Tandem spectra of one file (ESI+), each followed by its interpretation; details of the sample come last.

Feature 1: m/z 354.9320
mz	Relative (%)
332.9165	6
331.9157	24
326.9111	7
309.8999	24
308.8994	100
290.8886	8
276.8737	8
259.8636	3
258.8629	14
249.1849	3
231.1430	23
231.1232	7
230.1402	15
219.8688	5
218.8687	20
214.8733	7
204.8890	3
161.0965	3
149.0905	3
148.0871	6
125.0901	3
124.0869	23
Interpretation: Likely inorganic or metal-containing ion. tR 7.7 min.

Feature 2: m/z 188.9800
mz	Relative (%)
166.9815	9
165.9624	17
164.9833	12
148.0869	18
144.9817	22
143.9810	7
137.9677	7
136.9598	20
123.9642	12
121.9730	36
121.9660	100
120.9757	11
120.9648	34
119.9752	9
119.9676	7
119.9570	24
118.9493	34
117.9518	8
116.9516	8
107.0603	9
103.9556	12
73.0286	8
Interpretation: Likely inorganic or metal-containing ion. tR 7.7 min.

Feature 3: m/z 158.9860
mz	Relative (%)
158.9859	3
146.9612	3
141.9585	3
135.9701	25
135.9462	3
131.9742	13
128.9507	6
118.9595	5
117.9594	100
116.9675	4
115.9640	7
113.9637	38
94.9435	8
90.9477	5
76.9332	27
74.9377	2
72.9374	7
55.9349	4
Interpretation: Likely inorganic or metal-containing ion. tR 7.7 min.

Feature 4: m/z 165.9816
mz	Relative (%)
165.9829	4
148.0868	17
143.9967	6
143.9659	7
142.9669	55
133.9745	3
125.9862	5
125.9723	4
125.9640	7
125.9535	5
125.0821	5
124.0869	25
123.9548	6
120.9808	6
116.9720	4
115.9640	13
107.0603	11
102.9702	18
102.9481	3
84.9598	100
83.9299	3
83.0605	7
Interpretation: Likely inorganic or metal-containing ion. tR 7.7 min.

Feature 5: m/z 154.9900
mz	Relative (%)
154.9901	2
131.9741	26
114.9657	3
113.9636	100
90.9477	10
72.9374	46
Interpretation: Likely inorganic or metal-containing ion. tR 7.7 min.

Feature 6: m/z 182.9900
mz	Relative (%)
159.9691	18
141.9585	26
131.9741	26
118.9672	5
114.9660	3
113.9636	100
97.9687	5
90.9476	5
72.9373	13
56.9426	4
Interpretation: Likely inorganic or metal-containing ion. tR 7.7 min.

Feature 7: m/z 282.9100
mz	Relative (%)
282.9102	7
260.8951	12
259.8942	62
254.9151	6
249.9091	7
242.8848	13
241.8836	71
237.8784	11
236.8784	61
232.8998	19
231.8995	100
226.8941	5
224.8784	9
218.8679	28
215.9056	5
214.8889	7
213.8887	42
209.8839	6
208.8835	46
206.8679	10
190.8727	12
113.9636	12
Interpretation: Likely inorganic or metal-containing ion. tR 7.8 min.

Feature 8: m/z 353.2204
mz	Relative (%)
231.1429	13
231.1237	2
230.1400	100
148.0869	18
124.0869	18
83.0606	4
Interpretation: Likely magnesium adduct ion: MgC13H35N3O4S+. A better scan would help confirm this. tR 7.8 min.

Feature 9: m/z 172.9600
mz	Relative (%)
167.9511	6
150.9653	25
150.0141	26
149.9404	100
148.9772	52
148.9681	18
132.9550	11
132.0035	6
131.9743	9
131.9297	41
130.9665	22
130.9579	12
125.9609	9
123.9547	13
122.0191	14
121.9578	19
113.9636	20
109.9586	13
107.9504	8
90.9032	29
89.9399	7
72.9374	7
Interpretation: Likely inorganic or metal-containing ion. tR 7.8 min.

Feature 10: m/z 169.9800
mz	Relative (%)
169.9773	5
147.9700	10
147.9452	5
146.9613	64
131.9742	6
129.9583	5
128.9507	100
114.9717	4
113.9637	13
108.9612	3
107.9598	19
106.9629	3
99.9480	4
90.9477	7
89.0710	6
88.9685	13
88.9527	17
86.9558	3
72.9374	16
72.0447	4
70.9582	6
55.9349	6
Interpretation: Likely inorganic or metal-containing ion. tR 7.8 min.

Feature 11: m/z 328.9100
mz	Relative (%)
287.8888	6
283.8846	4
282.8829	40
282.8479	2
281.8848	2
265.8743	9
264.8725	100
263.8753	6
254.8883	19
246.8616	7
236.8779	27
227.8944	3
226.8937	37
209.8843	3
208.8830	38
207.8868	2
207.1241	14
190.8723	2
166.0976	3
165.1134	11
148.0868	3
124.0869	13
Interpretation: Likely inorganic or metal-containing ion. tR 7.8 min.

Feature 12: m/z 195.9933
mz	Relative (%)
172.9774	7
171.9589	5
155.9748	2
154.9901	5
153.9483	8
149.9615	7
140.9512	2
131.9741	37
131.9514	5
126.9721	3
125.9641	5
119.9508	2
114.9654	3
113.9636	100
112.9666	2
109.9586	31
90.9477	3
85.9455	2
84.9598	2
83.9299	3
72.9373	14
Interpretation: Likely inorganic or metal-containing ion. tR 7.8 min.

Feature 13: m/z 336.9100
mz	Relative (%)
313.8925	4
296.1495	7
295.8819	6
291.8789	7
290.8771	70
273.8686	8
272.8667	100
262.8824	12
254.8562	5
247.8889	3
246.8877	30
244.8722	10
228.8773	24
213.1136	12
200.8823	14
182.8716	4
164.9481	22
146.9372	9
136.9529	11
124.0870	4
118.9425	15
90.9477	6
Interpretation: Likely inorganic or metal-containing ion. tR 7.8 min.

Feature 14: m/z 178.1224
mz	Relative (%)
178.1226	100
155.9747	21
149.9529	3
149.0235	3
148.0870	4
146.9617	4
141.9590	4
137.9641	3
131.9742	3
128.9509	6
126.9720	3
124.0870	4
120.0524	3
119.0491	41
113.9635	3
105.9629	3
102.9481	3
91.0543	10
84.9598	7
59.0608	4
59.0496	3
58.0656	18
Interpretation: Likely formula C11H16NO ([M]+, ion C11H16NO+). tR 7.8 min.
Annotated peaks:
- m/z 58.0656 C3H8N+
- m/z 59.0496 C3H7O+
- m/z 91.0543 C7H7+
- m/z 119.0491 C8H7O+
- m/z 178.1226 precursor
Candidates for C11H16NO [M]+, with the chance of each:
- trimethyl(phenacyl)azanium, C[N+](C)(C)CC(=O)c1ccccc1, p=15%
- (2-formylphenyl)methyl-trimethylazanium, C[N+](C)(C)Cc1ccccc1C=O, p=13%
- (4-formylphenyl)methyl-trimethylazanium, C[N+](C)(C)Cc1ccc(C=O)cc1, p=4%
- other, p=68%

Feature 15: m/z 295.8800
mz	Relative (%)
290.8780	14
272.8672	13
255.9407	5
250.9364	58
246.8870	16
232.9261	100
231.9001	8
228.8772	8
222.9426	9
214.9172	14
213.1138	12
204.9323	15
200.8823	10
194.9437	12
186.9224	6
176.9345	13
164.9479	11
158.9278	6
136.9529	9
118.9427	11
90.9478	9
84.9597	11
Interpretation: Likely inorganic or metal-containing ion. tR 7.8 min.

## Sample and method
MS platform: Q Exactive
Sample: run type: blank
Data set: ONR RatStudy
Tags: Sleep Deprivation
Accession: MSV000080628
